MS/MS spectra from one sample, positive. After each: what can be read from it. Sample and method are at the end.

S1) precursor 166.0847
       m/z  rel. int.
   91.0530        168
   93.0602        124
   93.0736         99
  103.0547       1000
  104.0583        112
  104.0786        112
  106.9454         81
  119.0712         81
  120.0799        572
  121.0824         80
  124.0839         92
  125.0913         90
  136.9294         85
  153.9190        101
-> Ion C9H12NO2+, likely [M+H]+ of C9H11NO2; structure open. A better scan would help confirm this. (p = 0.78). Observed at 61 s.
Chance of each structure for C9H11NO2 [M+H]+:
  Atrolactamide, CC(O)(C(N)=O)c1ccccc1 0.20
  Phenylalanine, NC(Cc1ccccc1)C(=O)O 0.04
  not listed 0.76
Annotated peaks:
  91.0530 C7H7+ (C2H5NO2 lost)
  103.0547 C8H7+ (CH5NO2 lost)
  120.0799 C8H10N+ (CH2O2 lost)

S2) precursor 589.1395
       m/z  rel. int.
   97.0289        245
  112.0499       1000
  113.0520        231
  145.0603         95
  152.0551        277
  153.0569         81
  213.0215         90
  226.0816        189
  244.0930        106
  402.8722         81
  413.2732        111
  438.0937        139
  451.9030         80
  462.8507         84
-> Ion C19H26N8O12P+, likely [M+H]+ of C19H25N8O12P; structure open. (p = 0.75). Observed at 73 s.
Chance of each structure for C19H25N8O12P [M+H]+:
  Nc1ccn(C2OC(COP(=O)(O)OC3C(CO)OC(n4cnc5c(=O)[nH]c(N)nc54)C3O)C(O)C2O)c(=O)n1 0.29
  Nc1ccn(C2OC(COP(=O)(O)OC3C(O)C(CO)OC3n3cnc4c(=O)[nH]c(N)nc43)C(O)C2O)c(=O)n1 0.19
  Nc1ccn(C2OC(CO)C(OP(=O)(O)OCC3OC(n4cnc5c(=O)[nH]c(N)nc54)C(O)C3O)C2O)c(=O)n1 0.07
  not listed 0.45
Annotated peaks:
  97.0289 C5H5O2+
  112.0499 C4H6N3O+
  145.0603 C5H9N2O3+

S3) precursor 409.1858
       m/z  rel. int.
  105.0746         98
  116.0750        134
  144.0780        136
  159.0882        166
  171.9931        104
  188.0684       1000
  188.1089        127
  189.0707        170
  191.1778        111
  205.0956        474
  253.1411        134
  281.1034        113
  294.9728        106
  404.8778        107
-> Ion formula probably C22H25N4O4+. (p = 0.58). Observed at 94 s.
Annotated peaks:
  188.0684 C9H8N4O+•
  205.0956 C11H13N2O2+

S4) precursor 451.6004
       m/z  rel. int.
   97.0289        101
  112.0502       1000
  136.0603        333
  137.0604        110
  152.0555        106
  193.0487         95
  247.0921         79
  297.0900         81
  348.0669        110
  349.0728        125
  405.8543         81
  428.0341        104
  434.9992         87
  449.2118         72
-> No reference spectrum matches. No confident formula. Fragments with one fitting formula: 97.0289 C5H5O2+. Observed at 164 s.

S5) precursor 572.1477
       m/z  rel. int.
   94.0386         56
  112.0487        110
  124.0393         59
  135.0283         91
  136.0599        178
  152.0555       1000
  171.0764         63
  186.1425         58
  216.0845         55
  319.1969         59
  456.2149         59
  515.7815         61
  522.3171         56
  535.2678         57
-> Ion formula probably C20H27N7O11P+. (p = 0.58). Observed at 167 s.
Chance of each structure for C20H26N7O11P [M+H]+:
  Cc1cn(C2CC(OP(=O)(O)OCC3OC(n4cnc5c(=O)[nH]c(N)nc54)CC3O)C(CO)O2)c(=O)[nH]c1=O 0.29
  Cc1cn(C2CC(CO)C(OP(=O)(O)OCC3OC(n4cnc5c(=O)[nH]c(N)nc54)CC3O)O2)c(=O)[nH]c1=O 0.04
  not listed 0.67
Annotated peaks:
  94.0386 C4H4N3+
  124.0393 C6H6NO2+
  135.0283 C4H7O5+
  136.0599 C4H10NO4+

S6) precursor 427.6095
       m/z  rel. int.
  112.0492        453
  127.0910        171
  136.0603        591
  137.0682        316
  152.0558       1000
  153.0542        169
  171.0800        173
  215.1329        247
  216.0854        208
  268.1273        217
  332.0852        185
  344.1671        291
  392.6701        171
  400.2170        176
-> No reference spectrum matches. No confident formula. Fragments with one fitting formula: 112.0492 C4H6N3O+. Observed at 169 s.

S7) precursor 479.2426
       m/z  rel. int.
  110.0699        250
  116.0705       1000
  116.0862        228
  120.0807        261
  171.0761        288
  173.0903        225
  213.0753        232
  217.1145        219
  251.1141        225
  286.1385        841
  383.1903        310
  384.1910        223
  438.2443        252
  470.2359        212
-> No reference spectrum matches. No confident formula. Fragments with one fitting formula: 120.0807 C8H10N+, 116.0705 C5H10NO2+. Possible markers: 120.0807 (phenylalanine immonium). Observed at 184 s.

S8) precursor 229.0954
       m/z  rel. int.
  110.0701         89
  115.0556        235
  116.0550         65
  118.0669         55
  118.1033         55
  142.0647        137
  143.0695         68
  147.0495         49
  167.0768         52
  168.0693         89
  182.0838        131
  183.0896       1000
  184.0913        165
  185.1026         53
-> Ion C13H13N2O2+, likely [M+H]+ of C13H12N2O2; structure open. Observed at 188 s.

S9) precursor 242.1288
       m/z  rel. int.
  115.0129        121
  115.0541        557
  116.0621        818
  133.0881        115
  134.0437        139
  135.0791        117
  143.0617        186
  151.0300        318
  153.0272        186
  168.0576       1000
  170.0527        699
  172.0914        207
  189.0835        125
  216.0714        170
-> [M+H]+ of C13H20ClNO; best candidate, uncertain: threo-Dihydrobupropion, CC(NC(C)(C)C)C(O)c1cccc(Cl)c1. Much of the strong signal is not assigned to this ion. Observed at 252 s.

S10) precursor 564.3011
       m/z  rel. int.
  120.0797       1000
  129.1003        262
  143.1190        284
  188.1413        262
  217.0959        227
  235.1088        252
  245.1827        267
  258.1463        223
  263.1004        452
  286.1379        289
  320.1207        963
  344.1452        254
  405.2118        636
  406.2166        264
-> Ion formula probably C27H42N5O8+. (p = 0.74). Observed at 259 s.
Chance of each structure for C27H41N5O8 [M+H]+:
  CCC(C)C(NC(=O)C(Cc1ccccc1)NC(=O)C(CC(C)C)NC(=O)CN)C(=O)NC(CC(=O)O)C(=O)O 0.06
  CC(C)CC(NC(=O)C(CC(C)C)NC(=O)CNC(=O)C(Cc1ccccc1)NC(=O)C(N)CC(=O)O)C(=O)O (in silico) 0.04
  not listed 0.90
Annotated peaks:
  120.0797 C8H10N+
  217.0959 C12H13N2O2+
  235.1088 C15H13N3+•
  286.1379 C12H20N3O5+
  344.1452 C14H22N3O7+
  405.2118 C20H29N4O5+ (C7H13NO3 lost)

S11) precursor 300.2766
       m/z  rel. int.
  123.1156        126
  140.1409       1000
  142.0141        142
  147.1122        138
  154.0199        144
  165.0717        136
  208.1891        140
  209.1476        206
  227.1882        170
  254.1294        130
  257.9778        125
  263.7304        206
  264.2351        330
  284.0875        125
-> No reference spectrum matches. No confident formula. Observed at 283 s.

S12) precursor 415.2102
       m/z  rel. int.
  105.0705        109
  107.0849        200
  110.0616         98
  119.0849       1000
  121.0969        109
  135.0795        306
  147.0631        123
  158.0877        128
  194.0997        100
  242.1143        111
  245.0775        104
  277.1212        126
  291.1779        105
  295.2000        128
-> Ion C24H31O6+, likely [M+H]+ of C24H30O6; structure open. (p = 0.79). Observed at 294 s.
Chance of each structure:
  Dimethyldibenzylidene sorbitol, Cc1ccc(C2OC3COC(c4ccc(C)c(C)c4)OC3C(C(O)CO)O2)cc1C as [M+H]+ 0.14
  COCC(Cc1ccc(OC)c(OC)c1)C(COC)Cc1cc(OC)c2c(c1)OCO2 as [M+H-H2O]+ 0.04
  not listed 0.82
Annotated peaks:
  105.0705 C8H9+
  107.0849 C8H11+
  119.0849 C9H11+
  135.0795 C9H11O+
  242.1143 C12H18O5+•

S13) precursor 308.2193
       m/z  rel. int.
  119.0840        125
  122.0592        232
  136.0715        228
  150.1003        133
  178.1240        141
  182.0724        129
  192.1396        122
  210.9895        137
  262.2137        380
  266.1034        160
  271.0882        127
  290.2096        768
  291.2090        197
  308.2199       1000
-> Ion C18H30NO3+, likely [M+H]+ of C18H29NO3; structure open. Observed at 294 s.

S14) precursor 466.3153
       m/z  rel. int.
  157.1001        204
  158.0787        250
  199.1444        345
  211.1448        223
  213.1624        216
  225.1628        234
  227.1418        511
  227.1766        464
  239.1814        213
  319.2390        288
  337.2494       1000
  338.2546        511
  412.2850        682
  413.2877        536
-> [M+H]+ of C26H43NO6; best candidate, uncertain: glycocholic acid, CC(CCC(=O)NCC(=O)O)C1CCC2C3C(O)CC4CC(O)CCC4(C)C3CC(O)C12C. Class: Steroids and steroid derivatives. (p = 0.62). Observed at 314 s.
Chance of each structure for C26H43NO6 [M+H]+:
  glycocholic acid, CC(CCC(=O)NCC(=O)O)C1CCC2C3C(O)CC4CC(O)CCC4(C)C3CC(O)C12C 0.62
  CC(CCC(=O)NCC(=O)O)C1CCC2C3(O)CCC4CC(O)CCC4(C)C3CC(O)C12C 0.11
  CC(CCC(=O)NCC(=O)O)C1CCC2C3CC(O)C4CC(O)CCC4(C)C3CC(O)C12C 0.04
  CC(CCC(=O)NCC(=O)O)C1CCC2C3C(O)CC4CC(O)CCC4(C)C3CC(C)C12O 0.03
  not listed 0.20
Annotated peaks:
  157.1001 C12H13+
  213.1624 C16H21+
  225.1628 C17H21+
  227.1418 C16H19O+
  319.2390 C24H31+ (C2H13NO6 lost)
  337.2494 C24H33O+ (C2H11NO5 lost)
  338.2546 C16H36NO6+ (C10H8 lost)
  412.2850 C26H38NO3+ (3 H2O lost)
  413.2877 C23H41O6+ (C3H3N lost)

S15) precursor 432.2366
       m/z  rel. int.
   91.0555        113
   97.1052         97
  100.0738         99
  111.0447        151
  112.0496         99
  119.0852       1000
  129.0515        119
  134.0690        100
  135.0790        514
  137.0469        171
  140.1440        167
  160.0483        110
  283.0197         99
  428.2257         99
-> Ion formula C24H34NO6+; adduct and structure open. A better scan would help confirm this. (p = 0.91). Observed at 314 s.
Annotated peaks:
  111.0447 C6H7O2+
  119.0852 C9H11+
  135.0790 C9H11O+
  137.0469 C7H7NO2+•

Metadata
Sample origin: Homo sapiens
MS platform: maXis
Dose: pH 5.5
Clinical group: cystic fibrosis
Treatment: culture in medium at set pH
Material: cystic fibrosis sputum
Data set: WinCF pH Experiment Dec 2015
